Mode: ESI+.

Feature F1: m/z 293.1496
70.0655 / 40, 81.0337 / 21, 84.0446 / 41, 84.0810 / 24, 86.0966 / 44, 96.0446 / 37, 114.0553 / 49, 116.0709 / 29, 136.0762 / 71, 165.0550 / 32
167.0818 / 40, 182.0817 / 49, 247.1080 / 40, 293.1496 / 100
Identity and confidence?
Ion formula probably C15H21N2O4+. A better scan would help confirm this. (p = 0.82). Elutes at 1.2 min.
Annotated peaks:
m/z 70.0655 C4H8N+
m/z 81.0337 C5H5O+
m/z 84.0446 C4H6NO+
m/z 84.0810 C5H10N+
m/z 86.0966 C5H12N+
m/z 96.0446 C5H6NO+ (C10H15NO3 lost)
m/z 114.0553 C5H8NO2+ (C10H13NO2 lost)
m/z 116.0709 C5H10NO2+ (C10H11NO2 lost)
m/z 136.0762 C8H10NO+ (C7H11NO3 lost)
m/z 165.0550 C9H9O3+ (C6H12N2O lost)
m/z 167.0818 C8H11N2O2+ (C7H10O2 lost)
m/z 182.0817 C9H12NO3+ (C6H9NO lost)
m/z 247.1080 C13H15N2O3+ (C2H6O lost)
m/z 293.1496 C15H21N2O4+ precursor

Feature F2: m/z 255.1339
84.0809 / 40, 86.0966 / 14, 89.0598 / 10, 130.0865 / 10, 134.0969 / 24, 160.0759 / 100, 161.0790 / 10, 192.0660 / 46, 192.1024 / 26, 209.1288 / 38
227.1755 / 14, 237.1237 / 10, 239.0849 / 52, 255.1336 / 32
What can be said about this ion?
Ion formula probably C12H19N2O4+. (p = 0.54). Elutes at 1.0 min.
Annotated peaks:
m/z 84.0809 C5H10N+ (C7H9NO4 lost)
m/z 86.0966 C5H12N+ (C7H7NO4 lost)
m/z 89.0598 C4H9O2+ (C8H10N2O2 lost)
m/z 130.0865 C6H12NO2+ (C6H7NO2 lost)
m/z 134.0969 C9H12N+ (C3H7NO4 lost)
m/z 160.0759 C10H10NO+ (C2H9NO3 lost)
m/z 192.0660 C10H10NO3+ (C2H9NO lost)
m/z 192.1024 C11H14NO2+ (CH5NO2 lost)
m/z 209.1288 C11H17N2O2+ (CH2O2 lost)
m/z 237.1237 C12H17N2O3+ (H2O lost)
m/z 255.1336 C12H19N2O4+ precursor

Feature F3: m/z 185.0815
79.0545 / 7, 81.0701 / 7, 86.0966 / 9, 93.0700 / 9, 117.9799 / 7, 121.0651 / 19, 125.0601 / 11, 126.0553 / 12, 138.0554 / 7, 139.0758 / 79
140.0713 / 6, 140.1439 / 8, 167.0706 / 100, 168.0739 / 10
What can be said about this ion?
Ion C9H13O4+, likely [M+H]+ of C9H12O4; structure open. (p = 0.83). Elutes at 1.1 min.
Annotated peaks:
m/z 79.0545 C6H7+ (C3H6O4 lost)
m/z 81.0701 C6H9+ (C3H4O4 lost)
m/z 93.0700 C7H9+ (C2H4O4 lost)
m/z 121.0651 C8H9O+ (CH2O2 + H2O lost)
m/z 125.0601 C7H9O2+ (C2H4O2 lost)
m/z 139.0758 C8H11O2+ (CH2O2 lost)
m/z 167.0706 C9H11O3+ (H2O lost)

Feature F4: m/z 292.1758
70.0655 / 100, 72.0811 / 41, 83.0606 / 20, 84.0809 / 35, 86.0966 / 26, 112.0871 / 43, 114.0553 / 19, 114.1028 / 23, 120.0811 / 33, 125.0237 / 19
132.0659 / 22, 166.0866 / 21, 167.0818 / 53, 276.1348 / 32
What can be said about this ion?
Ion formula probably C13H26NO6+. The call may need more than this one scan. (p = 0.69). Elutes at 0.9 min.
Annotated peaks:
m/z 125.0237 C6H5O3+ (C7H21NO3 lost)

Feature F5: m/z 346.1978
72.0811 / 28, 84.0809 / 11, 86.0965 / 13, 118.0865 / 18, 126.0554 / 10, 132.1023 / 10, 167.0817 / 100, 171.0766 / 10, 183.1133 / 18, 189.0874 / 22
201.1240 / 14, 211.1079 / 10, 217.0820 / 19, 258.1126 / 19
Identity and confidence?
Tentatively Glu-Val-Val, CC(C)C(NC(=O)C(NC(=O)C(N)CCC(=O)O)C(C)C)C(=O)O or a related isomer (C15H27N3O6, [M+H]+). Class: Polypeptides. (p = 0.52). Elutes at 0.9 min.
Annotated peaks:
m/z 72.0811 C4H10N+
m/z 84.0809 C5H10N+
m/z 86.0965 C5H12N+
m/z 118.0865 C5H12NO2+
m/z 126.0554 C6H8NO2+
m/z 132.1023 C6H14NO2+
m/z 167.0817 C8H11N2O2+ (C7H17NO4 lost)
m/z 171.0766 C7H11N2O3+ (C8H17NO3 lost)
m/z 183.1133 C9H15N2O2+ (C6H13NO4 lost)
m/z 189.0874 C7H13N2O4+ (C8H15NO2 lost)
m/z 201.1240 C9H17N2O3+ (C6H11NO3 lost)
m/z 211.1079 C10H15N2O3+ (C5H13NO3 lost)
m/z 217.0820 C8H13N2O5+ (C7H15NO lost)
Structure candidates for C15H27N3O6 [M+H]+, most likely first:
Glu-Val-Val, CC(C)C(NC(=O)C(NC(=O)C(N)CCC(=O)O)C(C)C)C(=O)O, p=0.41
none of these, p=0.59

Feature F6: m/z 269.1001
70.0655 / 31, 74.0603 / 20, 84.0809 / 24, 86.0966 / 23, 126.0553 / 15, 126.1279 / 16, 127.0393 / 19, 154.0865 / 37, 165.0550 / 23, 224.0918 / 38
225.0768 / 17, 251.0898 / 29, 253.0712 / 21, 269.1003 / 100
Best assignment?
Mass differences fit H2O to 251.0898. Small ions: 127.0393 C6H7O3+, 126.0553 C6H8NO2+, 86.0966 C5H12N+, 84.0809 C5H10N+, 74.0603 C3H8NO+, 70.0655 C4H8N+. Possible markers: 86.0966 (leucine or isoleucine immonium), 84.0809 (lysine or pipecolate immonium), 70.0655 (proline immonium). Elutes at 1.0 min.

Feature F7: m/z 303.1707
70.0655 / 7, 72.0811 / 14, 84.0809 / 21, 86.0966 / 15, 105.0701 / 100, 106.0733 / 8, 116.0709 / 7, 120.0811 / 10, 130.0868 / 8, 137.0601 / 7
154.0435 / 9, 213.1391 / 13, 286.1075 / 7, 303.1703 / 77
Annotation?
Ion formula probably C17H23N2O3+. (p = 0.70). Elutes at 1.1 min.
Annotated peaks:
m/z 70.0655 C4H8N+
m/z 72.0811 C4H10N+
m/z 84.0809 C5H10N+
m/z 86.0966 C5H12N+
m/z 105.0701 C8H9+ (C9H14N2O3 lost)
m/z 116.0709 C5H10NO2+ (C12H13NO lost)
m/z 120.0811 C8H10N+ (C9H13NO3 lost)
m/z 130.0868 C6H12NO2+ (C11H11NO lost)
m/z 137.0601 C8H9O2+ (C9H14N2O lost)
m/z 213.1391 C14H17N2+ (C3H6O3 lost)
m/z 303.1703 C17H23N2O3+ precursor

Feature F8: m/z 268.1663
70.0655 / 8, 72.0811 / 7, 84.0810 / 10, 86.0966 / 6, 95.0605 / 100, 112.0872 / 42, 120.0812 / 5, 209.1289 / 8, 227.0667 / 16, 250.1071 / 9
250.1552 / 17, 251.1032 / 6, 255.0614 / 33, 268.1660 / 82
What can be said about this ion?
Ion C13H22N3O3+, likely [M+H]+ of C13H21N3O3; structure open. A better scan would help confirm this. (p = 0.83). Elutes at 1.2 min.
Annotated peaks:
m/z 70.0655 C4H8N+ (C9H14N2O3 lost)
m/z 72.0811 C4H10N+ (C9H12N2O3 lost)
m/z 84.0810 C5H10N+ (C8H12N2O3 lost)
m/z 86.0966 C5H12N+ (C8H10N2O3 lost)
m/z 95.0605 C5H7N2+ (C8H15NO3 lost)
m/z 112.0872 C5H10N3+ (C8H12O3 lost)
m/z 120.0812 C8H10N+ (C5H12N2O3 lost)
m/z 209.1289 C11H17N2O2+ (C2H5NO lost)
m/z 250.1552 C13H20N3O2+ (H2O lost)
m/z 268.1660 C13H22N3O3+ precursor
Structure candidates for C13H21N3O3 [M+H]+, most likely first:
O=C(O)CCCCCCC(=O)NCCc1cnc[nH]1 (in silico), p=0.11
2-(heptanoylamino)-3-(1H-imidazol-5-yl)propanoic acid, CCCCCCC(=O)NC(Cc1cnc[nH]1)C(=O)O (in silico), p=0.06
His-C7:0, CCCCCCC(=O)NC(Cc1ncc[nH]1)C(=O)O, p=0.04
none of these, p=0.79

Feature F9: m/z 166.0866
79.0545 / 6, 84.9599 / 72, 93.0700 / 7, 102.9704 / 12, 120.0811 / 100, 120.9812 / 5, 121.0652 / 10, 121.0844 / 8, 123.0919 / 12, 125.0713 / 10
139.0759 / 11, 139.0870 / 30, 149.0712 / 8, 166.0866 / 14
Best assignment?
Ion formula C9H12NO2+; adduct and structure open. Some main peaks are unassigned, so the spectrum may be mixed. Elutes at 1.2 min.

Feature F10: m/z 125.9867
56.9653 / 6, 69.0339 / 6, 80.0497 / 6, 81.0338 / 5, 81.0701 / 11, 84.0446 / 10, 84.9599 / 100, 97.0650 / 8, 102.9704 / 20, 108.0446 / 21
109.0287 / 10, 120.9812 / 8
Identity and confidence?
Reads as calcium adduct ion (CaC3H4NO2+). (p = 0.65). Elutes at 1.1 min.

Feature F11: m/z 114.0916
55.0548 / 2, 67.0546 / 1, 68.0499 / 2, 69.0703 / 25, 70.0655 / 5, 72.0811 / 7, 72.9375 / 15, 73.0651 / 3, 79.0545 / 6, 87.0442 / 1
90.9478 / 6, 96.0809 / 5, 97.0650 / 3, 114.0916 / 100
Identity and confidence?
Ion C6H12NO+, likely [M+H]+ of C6H11NO; structure open. (p = 0.77). Elutes at 1.0 min.
Annotated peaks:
m/z 55.0548 C4H7+ (C2H5NO lost)
m/z 67.0546 C5H7+ (CH5NO lost)
m/z 68.0499 C4H6N+ (C2H6O lost)
m/z 69.0703 C5H9+ (CH3NO lost)
m/z 70.0655 C4H8N+ (C2H4O lost)
m/z 72.0811 C4H10N+ (C2H2O lost)
m/z 73.0651 C4H9O+ (C2H3N lost)
m/z 79.0545 C6H7+ (H2O + NH3 lost)
m/z 96.0809 C6H10N+ (H2O lost)
m/z 97.0650 C6H9O+ (NH3 lost)
m/z 114.0916 C6H12NO+ precursor
Structure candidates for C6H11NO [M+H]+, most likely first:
Caprolactam, OC1=NCCCCC1, p=0.25
3-iminohexan-2-one, CCCC(=N)C(C)=O, p=0.05
none of these, p=0.70

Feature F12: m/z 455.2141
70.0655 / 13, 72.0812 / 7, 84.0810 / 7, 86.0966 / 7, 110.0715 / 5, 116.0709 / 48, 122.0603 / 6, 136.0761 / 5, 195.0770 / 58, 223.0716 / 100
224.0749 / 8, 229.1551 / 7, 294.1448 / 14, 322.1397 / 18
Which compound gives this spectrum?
Ion formula probably C20H31N4O8+. The call may need more than this one scan. (p = 0.53). Elutes at 1.1 min.
Annotated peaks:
m/z 70.0655 C4H8N+
m/z 72.0812 C4H10N+
m/z 84.0810 C5H10N+
m/z 86.0966 C5H12N+
m/z 110.0715 C5H8N3+
m/z 116.0709 C5H10NO2+
m/z 122.0603 C7H8NO+
m/z 136.0761 C8H10NO+
m/z 195.0770 C9H11N2O3+
m/z 223.0716 C10H11N2O4+
m/z 229.1551 C11H21N2O3+
m/z 294.1448 C14H20N3O4+ (C6H11NO4 lost)
m/z 322.1397 C15H20N3O5+ (C5H11NO3 lost)

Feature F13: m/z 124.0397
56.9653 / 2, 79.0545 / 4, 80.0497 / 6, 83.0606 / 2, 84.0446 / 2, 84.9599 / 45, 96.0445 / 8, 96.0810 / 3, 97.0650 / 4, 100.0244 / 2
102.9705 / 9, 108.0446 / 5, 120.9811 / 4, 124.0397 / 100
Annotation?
Ion formula probably C6H6NO2+. The call may need more than this one scan. Elutes at 1.0 min.

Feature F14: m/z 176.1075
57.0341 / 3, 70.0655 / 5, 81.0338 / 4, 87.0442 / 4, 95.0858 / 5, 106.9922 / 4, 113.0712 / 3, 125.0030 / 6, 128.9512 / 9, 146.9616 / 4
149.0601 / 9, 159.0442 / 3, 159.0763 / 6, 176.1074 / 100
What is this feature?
Ion formula probably C11H14NO+. A better scan would help confirm this. Elutes at 1.1 min.

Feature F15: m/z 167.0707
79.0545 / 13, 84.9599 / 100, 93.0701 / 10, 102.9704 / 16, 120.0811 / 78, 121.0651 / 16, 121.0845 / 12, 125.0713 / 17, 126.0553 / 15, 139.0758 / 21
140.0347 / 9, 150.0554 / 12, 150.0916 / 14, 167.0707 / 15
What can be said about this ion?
Mass differences fit CO to 139.0758, CH2O2 to 121.0651. Small ions: 139.0758 C8H11O2+, 126.0553 C6H8NO2+, 125.0713 C6H9N2O+, 121.0651 C8H9O+, 93.0701 C7H9+, 79.0545 C6H7+. Elutes at 1.2 min.

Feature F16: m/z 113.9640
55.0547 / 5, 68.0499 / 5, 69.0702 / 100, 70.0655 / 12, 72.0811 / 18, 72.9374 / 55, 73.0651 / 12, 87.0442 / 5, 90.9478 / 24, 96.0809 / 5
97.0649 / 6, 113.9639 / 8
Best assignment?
Reads as iron adduct ion (FeC2H4NO+). A better scan would help confirm this. (p = 0.95). Elutes at 1.0 min.

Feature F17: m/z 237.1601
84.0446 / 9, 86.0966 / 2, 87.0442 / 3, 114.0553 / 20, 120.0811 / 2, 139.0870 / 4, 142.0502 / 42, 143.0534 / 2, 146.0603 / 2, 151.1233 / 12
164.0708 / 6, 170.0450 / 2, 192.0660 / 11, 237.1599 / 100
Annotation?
Ion formula probably C13H21N2O2+. A better scan would help confirm this. Elutes at 1.1 min.

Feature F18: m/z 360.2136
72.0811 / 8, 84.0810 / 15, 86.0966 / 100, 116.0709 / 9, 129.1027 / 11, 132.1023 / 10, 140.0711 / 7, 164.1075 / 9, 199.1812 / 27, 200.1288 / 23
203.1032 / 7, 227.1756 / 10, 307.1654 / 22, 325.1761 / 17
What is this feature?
Tentatively Leu-Leu-Asp, CC(C)CC(N)C(=O)NC(CC(C)C)C(=O)NC(CC(=O)O)C(=O)O or a related isomer (C16H29N3O6, [M+H]+). (p = 0.51). Elutes at 1.0 min.
Annotated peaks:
m/z 72.0811 C4H10N+
m/z 84.0810 C5H10N+
m/z 86.0966 C5H12N+
m/z 116.0709 C5H10NO2+
m/z 129.1027 C6H13N2O+
m/z 132.1023 C6H14NO2+
m/z 140.0711 C7H10NO2+
m/z 164.1075 C10H14NO+ (C6H16N2O5 lost)
m/z 199.1812 C11H23N2O+ (C5H7NO5 lost)
m/z 200.1288 C10H18NO3+ (C6H12N2O3 lost)
m/z 203.1032 C8H15N2O4+ (C8H15NO2 lost)
m/z 227.1756 C12H23N2O2+ (C4H7NO4 lost)
m/z 307.1654 C16H23N2O4+ (2 H2O + NH3 lost)
m/z 325.1761 C16H25N2O5+ (H2O + NH3 lost)
Structure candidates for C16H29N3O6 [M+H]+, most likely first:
Leu-Leu-Asp, CC(C)CC(N)C(=O)NC(CC(C)C)C(=O)NC(CC(=O)O)C(=O)O, p=0.30
Leu-Ile-Asp, CCC(C)C(NC(=O)C(N)CC(C)C)C(=O)NC(CC(=O)O)C(=O)O, p=0.07
Ile-Leu-Asp, CCC(C)C(N)C(=O)NC(CC(C)C)C(=O)NC(CC(=O)O)C(=O)O, p=0.05
Ile-Ile-Asp, CCC(C)C(N)C(=O)NC(C(=O)NC(CC(=O)O)C(=O)O)C(C)CC, p=0.05
none of these, p=0.53

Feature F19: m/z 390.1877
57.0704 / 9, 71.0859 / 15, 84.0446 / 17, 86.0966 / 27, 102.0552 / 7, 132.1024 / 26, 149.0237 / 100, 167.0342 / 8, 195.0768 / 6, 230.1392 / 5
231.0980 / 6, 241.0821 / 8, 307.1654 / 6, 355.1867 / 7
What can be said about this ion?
Tentatively Glu-Glu-Ile, CCC(C)C(NC(=O)C(CCC(=O)O)NC(=O)C(N)CCC(=O)O)C(=O)O or a related isomer (C16H27N3O8, [M+H]+). (p = 0.51). Elutes at 1.2 min.
Annotated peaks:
m/z 57.0704 C4H9+
m/z 71.0859 C5H11+
m/z 84.0446 C4H6NO+
m/z 86.0966 C5H12N+
m/z 102.0552 C4H8NO2+
m/z 132.1024 C6H14NO2+
m/z 149.0237 C8H5O3+
m/z 167.0342 C8H7O4+
m/z 195.0768 C9H11N2O3+ (C7H17NO5 lost)
m/z 230.1392 C11H20NO4+ (C5H8N2O4 lost)
m/z 231.0980 C9H15N2O5+ (C7H13NO3 lost)
m/z 241.0821 C10H13N2O5+ (C6H15NO3 lost)
Structure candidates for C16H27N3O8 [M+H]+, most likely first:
Glu-Glu-Leu, CC(C)CC(NC(=O)C(CCC(=O)O)NC(=O)C(N)CCC(=O)O)C(=O)O, p=0.30
Glu-Glu-Ile, CCC(C)C(NC(=O)C(CCC(=O)O)NC(=O)C(N)CCC(=O)O)C(=O)O, p=0.13
none of these, p=0.57

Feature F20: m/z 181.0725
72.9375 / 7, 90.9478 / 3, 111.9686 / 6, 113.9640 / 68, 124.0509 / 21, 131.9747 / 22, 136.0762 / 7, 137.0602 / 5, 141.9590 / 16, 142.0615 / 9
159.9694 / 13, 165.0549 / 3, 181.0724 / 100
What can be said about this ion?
Ion formula C7H9N4O2+; adduct and structure open. Elutes at 1.1 min.

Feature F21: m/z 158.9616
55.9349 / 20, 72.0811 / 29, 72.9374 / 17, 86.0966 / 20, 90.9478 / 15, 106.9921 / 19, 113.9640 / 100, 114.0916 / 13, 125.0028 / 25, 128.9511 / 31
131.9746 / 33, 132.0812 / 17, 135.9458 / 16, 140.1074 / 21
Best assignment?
Likely inorganic or metal-containing ion. (p = 0.80). Elutes at 1.1 min.

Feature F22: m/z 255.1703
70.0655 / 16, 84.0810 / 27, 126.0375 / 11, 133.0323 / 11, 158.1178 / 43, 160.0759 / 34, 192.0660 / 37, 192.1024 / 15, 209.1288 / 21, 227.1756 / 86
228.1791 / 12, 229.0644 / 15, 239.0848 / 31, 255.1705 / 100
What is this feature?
Ion formula probably C13H23N2O3+. (p = 0.63). Elutes at 1.0 min.
Annotated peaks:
m/z 70.0655 C4H8N+ (C9H15NO3 lost)
m/z 84.0810 C5H10N+ (C8H13NO3 lost)
m/z 158.1178 C8H16NO2+ (C5H7NO lost)
m/z 160.0759 C10H10NO+ (C3H13NO2 lost)
m/z 192.1024 C11H14NO2+ (C2H9NO lost)
m/z 209.1288 C11H17N2O2+ (C2H6O lost)
m/z 227.1756 C12H23N2O2+ (CO lost)
m/z 255.1705 C13H23N2O3+ precursor

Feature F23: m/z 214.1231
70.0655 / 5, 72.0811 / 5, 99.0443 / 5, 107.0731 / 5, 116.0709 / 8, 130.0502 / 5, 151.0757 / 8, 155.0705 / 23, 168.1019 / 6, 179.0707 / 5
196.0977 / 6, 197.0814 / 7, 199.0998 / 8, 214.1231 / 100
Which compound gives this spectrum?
Small ions: 70.0655 C4H8N+. Possible markers: 70.0655 (proline immonium). Elutes at 1.1 min.

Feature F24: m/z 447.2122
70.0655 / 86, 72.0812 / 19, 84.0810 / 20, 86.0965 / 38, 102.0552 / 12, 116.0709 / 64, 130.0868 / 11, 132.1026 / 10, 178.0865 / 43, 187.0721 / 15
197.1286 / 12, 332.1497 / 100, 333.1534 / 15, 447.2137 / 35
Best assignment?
Formula candidates: C23H31N2O7+ (score 0.15, explains 89%). Small ions: 132.1026 C6H14NO2+, 130.0868 C6H12NO2+, 116.0709 C5H10NO2+, 102.0552 C4H8NO2+, 86.0965 C5H12N+, 84.0810 C5H10N+, 72.0812 C4H10N+, 70.0655 C4H8N+. Possible markers: 86.0965 (leucine or isoleucine immonium), 84.0810 (lysine or pipecolate immonium), 70.0655 (proline immonium). Elutes at 1.2 min.

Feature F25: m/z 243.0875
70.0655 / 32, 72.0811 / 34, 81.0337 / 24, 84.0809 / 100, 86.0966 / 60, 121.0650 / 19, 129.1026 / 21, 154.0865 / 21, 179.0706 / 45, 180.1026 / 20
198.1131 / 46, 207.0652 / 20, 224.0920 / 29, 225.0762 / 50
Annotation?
Mass differences fit H2O to 225.0762, CH2O2 + H2O to 179.0706, C6H10O5 to 81.0337. Small ions: 121.0650 C8H9O+, 86.0966 C5H12N+, 84.0809 C5H10N+, 81.0337 C5H5O+, 72.0811 C4H10N+, 70.0655 C4H8N+. Possible markers: 86.0966 (leucine or isoleucine immonium), 84.0809 (lysine or pipecolate immonium), 70.0655 (proline immonium). Elutes at 1.1 min.

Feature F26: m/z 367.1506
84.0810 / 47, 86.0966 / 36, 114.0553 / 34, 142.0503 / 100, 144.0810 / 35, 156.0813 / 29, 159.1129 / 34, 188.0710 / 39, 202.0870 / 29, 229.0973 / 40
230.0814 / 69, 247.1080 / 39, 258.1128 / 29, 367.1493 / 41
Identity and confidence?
Ion C17H23N2O7+, likely [M+H]+ of C17H22N2O7; structure open. (p = 0.71). Elutes at 1.2 min.
Annotated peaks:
m/z 84.0810 C5H10N+
m/z 86.0966 C5H12N+
m/z 114.0553 C5H8NO2+
m/z 142.0503 C6H8NO3+
m/z 144.0810 C10H10N+
m/z 156.0813 C11H10N+
m/z 159.1129 C7H15N2O2+
m/z 188.0710 C11H10NO2+ (C6H13NO5 lost)
m/z 202.0870 C12H12NO2+ (C5H11NO5 lost)
m/z 229.0973 C13H13N2O2+ (C4H10O5 lost)
m/z 230.0814 C13H12NO3+ (C4H11NO4 lost)
m/z 247.1080 C13H15N2O3+ (C4H8O4 lost)
m/z 258.1128 C15H16NO3+ (C2H7NO4 lost)
m/z 367.1493 C17H23N2O7+ precursor

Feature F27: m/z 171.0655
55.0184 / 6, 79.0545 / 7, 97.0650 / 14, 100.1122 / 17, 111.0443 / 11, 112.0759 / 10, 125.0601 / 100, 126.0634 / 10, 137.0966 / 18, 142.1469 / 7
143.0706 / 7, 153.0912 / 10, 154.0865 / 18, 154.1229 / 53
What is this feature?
Ion C8H11O4+, likely [M+H]+ of C8H10O4; structure open. (p = 0.75). Elutes at 1.1 min.
Annotated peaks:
m/z 55.0184 C3H3O+ (C5H8O3 lost)
m/z 79.0545 C6H7+ (C2H4O4 lost)
m/z 97.0650 C6H9O+ (C2H2O3 lost)
m/z 111.0443 C6H7O2+ (C2H4O2 lost)
m/z 125.0601 C7H9O2+ (CH2O2 lost)
m/z 143.0706 C7H11O3+ (CO lost)

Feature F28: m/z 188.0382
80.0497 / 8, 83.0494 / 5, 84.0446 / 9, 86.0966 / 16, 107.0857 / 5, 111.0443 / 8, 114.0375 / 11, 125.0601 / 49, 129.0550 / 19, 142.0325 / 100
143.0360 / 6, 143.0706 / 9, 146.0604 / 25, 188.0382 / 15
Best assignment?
[M+H]+ of C7H9NO3S; best candidate, uncertain: O=C(O)C1CSC2CCC(=O)N21. (p = 0.55). Elutes at 1.2 min.
Annotated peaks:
m/z 80.0497 C5H6N+ (C2H4O3S lost)
m/z 83.0494 C5H7O+ (C2H3NO2S lost)
m/z 84.0446 C4H6NO+ (C3H4O2S lost)
m/z 111.0443 C6H7O2+ (CH3NOS lost)
m/z 114.0375 C5H8NS+ (C2H2O3 lost)
m/z 125.0601 C7H9O2+ (HNOS lost)
m/z 129.0550 C6H9O3+ (CHNS lost)
m/z 142.0325 C6H8NOS+ (CH2O2 lost)
m/z 188.0382 C7H10NO3S+ precursor
Structure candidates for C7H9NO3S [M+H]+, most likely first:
O=C(O)C1CSC2CCC(=O)N21, p=0.55
none of these, p=0.45

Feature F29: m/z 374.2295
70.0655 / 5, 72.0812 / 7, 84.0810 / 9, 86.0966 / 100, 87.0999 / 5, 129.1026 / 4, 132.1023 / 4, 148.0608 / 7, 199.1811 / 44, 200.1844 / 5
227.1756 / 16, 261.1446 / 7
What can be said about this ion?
Tentatively Ile-Ile-Glu, CCC(C)C(N)C(=O)NC(C(=O)NC(CCC(=O)O)C(=O)O)C(C)CC or a related isomer (C17H31N3O6, [M+H]+). (p = 0.51). Elutes at 1.1 min.
Annotated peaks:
m/z 70.0655 C4H8N+
m/z 72.0812 C4H10N+
m/z 84.0810 C5H10N+
m/z 86.0966 C5H12N+
m/z 129.1026 C6H13N2O+
m/z 132.1023 C6H14NO2+
m/z 148.0608 C5H10NO4+
m/z 199.1811 C11H23N2O+ (C6H9NO5 lost)
m/z 227.1756 C12H23N2O2+ (C5H9NO4 lost)
m/z 261.1446 C11H21N2O5+ (C6H11NO lost)
Structure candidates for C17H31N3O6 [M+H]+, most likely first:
Ile-Ile-Glu, CCC(C)C(N)C(=O)NC(C(=O)NC(CCC(=O)O)C(=O)O)C(C)CC, p=0.16
Leu-Leu-Glu, CC(C)CC(N)C(=O)NC(CC(C)C)C(=O)NC(CCC(=O)O)C(=O)O, p=0.10
Ile-Leu-Glu, CCC(C)C(N)C(=O)NC(CC(C)C)C(=O)NC(CCC(=O)O)C(=O)O, p=0.07
Leu-Ile-Glu, CCC(C)C(NC(=O)C(N)CC(C)C)C(=O)NC(CCC(=O)O)C(=O)O, p=0.05
none of these, p=0.62

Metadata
Sample origin: Homo sapiens
MS platform: Q Exactive
Preparation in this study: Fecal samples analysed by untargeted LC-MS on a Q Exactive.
Material: feces
Clinical group: inflammatory bowel disease
Dataset: IBD Stool Samples Metabolomics
Keywords: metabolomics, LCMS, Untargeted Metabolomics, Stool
